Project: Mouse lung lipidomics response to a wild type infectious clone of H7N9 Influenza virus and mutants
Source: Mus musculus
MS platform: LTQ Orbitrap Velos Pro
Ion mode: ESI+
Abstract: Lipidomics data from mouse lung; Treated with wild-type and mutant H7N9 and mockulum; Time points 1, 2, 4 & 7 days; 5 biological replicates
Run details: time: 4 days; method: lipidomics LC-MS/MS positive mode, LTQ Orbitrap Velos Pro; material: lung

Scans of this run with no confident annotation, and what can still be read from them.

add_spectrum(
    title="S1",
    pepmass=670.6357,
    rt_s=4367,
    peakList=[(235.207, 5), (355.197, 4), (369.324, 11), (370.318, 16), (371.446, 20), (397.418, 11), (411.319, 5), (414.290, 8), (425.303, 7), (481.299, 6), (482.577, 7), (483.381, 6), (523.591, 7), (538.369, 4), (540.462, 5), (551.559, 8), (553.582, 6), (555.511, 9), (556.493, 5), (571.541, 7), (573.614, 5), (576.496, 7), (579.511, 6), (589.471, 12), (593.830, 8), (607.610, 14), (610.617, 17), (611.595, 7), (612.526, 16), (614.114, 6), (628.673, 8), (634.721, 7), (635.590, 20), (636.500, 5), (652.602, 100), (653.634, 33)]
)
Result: Best ion formula, uncertain: C45H82NO2+. What was isolated is the M+2 isotope of that ion.

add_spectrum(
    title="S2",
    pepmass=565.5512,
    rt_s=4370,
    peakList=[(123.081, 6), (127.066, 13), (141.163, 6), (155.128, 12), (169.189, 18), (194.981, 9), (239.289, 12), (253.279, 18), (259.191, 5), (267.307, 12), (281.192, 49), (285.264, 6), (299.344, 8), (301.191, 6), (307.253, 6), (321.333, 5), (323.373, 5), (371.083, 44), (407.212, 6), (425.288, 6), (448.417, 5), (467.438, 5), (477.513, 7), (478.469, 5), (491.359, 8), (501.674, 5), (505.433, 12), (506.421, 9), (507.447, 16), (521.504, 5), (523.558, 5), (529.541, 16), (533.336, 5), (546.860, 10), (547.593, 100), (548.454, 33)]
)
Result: Low-mass fragments fit 155.128 C7H15N4+, 141.163 C10H21+.

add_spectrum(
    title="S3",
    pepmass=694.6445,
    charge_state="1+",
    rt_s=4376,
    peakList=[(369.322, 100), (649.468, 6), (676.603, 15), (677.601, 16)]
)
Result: Best ion formula, uncertain: C47H84NO2+. This scan alone may not settle the call. Much of the strong signal is not assigned to this ion.

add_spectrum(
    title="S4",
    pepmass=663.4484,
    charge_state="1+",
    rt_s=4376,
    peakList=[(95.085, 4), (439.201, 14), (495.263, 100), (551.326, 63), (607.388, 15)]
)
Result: [M+H]+ of C42H63O4P, probably Tris(2,4-di-tert-butylphenyl)phosphate, CC(C)(C)c1ccc(OP(=O)(Oc2ccc(C(C)(C)C)cc2C(C)(C)C)Oc2ccc(C(C)(C)C)cc2C(C)(C)C)c(C(C)(C)C)c1. Class: Organic phosphoric acids and derivatives. Confidence 0.80.
Ranked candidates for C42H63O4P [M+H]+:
Tris(2,4-di-tert-butylphenyl)phosphate, CC(C)(C)c1ccc(OP(=O)(Oc2ccc(C(C)(C)C)cc2C(C)(C)C)Oc2ccc(C(C)(C)C)cc2C(C)(C)C)c(C(C)(C)C)c1 0.80
tris(3,5-ditert-butylphenyl) phosphate, CC(C)(C)c1cc(OP(=O)(Oc2cc(C(C)(C)C)cc(C(C)(C)C)c2)Oc2cc(C(C)(C)C)cc(C(C)(C)C)c2)cc(C(C)(C)C)c1 0.04
none of these 0.16
Annotated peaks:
m/z 607.388 C38H56O4P+ (C4H8 lost)
m/z 551.326 C34H48O4P+
m/z 495.263 C30H40O4P+
m/z 439.201 C26H32O4P+

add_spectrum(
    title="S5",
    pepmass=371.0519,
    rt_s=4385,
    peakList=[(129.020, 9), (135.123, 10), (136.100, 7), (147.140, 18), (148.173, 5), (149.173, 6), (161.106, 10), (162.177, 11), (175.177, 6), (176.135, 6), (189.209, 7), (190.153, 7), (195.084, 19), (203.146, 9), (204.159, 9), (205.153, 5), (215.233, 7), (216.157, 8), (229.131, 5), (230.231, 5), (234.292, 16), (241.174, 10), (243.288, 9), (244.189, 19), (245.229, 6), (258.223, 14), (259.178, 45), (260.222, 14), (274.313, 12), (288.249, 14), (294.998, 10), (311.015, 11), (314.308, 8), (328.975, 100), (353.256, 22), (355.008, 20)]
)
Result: Reads as metal adduct ion. This scan alone may not settle the call. Confidence 0.76.

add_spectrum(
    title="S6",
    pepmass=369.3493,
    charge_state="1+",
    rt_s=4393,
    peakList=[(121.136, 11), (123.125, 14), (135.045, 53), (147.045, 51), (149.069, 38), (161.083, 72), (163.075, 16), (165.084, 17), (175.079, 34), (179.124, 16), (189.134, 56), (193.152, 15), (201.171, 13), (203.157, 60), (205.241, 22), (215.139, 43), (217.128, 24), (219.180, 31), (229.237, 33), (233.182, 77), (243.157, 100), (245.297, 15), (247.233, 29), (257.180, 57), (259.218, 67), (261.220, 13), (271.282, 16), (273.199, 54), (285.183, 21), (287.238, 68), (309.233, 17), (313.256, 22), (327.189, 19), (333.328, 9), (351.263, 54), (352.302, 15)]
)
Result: The ion is C27H45+. This scan alone may not settle the call. Much of the strong signal is not assigned to this ion.

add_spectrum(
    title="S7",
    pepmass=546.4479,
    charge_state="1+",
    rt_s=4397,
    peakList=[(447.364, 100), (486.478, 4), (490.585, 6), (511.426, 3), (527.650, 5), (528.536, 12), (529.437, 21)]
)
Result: Best ion formula, uncertain: C34H60NO4+.

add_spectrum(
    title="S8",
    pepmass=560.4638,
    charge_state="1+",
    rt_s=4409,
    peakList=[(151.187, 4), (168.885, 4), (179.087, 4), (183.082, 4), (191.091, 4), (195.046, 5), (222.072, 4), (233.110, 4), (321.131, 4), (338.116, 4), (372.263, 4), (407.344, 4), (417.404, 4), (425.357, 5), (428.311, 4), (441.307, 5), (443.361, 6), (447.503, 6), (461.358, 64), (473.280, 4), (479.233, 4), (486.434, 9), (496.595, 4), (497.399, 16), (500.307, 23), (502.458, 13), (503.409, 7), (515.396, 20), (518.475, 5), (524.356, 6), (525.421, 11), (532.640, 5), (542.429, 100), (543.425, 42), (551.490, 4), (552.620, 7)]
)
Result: The ion is C35H62NO4+. This scan alone may not settle the call.

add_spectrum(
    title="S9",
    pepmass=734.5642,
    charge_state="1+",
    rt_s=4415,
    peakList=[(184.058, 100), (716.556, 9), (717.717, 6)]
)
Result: The ion is C40H81NO8P+.

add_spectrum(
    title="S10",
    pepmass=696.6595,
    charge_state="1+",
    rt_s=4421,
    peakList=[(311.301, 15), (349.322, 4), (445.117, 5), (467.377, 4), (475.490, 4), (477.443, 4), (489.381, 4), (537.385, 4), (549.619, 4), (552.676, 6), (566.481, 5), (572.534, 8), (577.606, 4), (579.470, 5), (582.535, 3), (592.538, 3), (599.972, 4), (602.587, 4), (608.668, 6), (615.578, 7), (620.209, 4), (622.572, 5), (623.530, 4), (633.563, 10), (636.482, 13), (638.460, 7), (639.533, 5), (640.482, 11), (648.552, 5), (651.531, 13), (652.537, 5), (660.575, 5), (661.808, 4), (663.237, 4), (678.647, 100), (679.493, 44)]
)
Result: Best ion formula, uncertain: C47H86NO2+. This scan alone may not settle the call.

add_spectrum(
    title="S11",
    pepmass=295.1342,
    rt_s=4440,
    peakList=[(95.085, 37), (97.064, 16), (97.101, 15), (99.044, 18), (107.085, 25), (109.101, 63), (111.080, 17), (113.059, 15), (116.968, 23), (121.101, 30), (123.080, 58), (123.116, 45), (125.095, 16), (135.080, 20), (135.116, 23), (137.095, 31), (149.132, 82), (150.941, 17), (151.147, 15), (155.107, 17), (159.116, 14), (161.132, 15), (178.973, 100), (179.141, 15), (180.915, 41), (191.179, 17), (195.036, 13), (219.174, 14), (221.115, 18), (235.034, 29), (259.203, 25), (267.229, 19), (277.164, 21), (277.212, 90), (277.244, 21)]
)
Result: Low-mass fragments fit 161.132 C12H17+, 159.116 C12H15+, 149.132 C11H17+, 137.095 C9H13O+, 135.116 C10H15+, 125.095 C8H13O+, 123.116 C9H15+, 123.080 C8H11O+, 121.101 C9H13+, 113.059 C6H9O2+, 111.080 C7H11O+, 109.101 C8H13+, 107.085 C8H11+, 99.044 C5H7O2+, 97.101 C7H13+, 97.064 C6H9O+, 95.085 C7H11+.

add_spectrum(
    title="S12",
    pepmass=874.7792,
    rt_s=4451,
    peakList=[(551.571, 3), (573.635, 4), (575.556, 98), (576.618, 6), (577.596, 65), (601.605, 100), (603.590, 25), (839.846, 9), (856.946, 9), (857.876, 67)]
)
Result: Best ion formula, uncertain: C55H104NO6+. This scan alone may not settle the call.

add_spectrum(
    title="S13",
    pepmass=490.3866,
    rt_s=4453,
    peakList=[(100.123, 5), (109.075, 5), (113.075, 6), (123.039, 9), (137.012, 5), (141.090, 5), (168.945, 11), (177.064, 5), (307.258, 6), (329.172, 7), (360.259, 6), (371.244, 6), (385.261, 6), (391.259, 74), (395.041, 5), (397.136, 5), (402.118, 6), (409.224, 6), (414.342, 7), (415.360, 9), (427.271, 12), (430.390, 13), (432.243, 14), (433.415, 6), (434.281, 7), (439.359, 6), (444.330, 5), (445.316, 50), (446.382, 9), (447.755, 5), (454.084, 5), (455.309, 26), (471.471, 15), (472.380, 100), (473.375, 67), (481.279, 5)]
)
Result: Best ion formula, uncertain: C30H52NO4+.

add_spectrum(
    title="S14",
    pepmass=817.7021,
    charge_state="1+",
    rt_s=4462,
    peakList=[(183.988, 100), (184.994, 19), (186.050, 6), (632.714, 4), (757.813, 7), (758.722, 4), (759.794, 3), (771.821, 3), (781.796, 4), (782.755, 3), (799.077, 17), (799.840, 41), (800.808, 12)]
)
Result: Best ion formula, uncertain: C47H96N2O6P+. What was isolated is the M+2 isotope of that ion. Confidence 0.54.

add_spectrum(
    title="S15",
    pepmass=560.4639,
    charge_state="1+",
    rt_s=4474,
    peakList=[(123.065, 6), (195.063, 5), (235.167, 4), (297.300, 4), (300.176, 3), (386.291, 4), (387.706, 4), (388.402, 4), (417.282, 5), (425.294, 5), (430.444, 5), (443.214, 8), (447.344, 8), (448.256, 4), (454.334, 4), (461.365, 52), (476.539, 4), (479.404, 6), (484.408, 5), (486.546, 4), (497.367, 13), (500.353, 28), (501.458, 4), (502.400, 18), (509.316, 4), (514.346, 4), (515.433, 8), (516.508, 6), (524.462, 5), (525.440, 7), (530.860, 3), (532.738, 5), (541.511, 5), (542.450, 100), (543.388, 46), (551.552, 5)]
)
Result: Best ion formula, uncertain: C35H62NO4+.
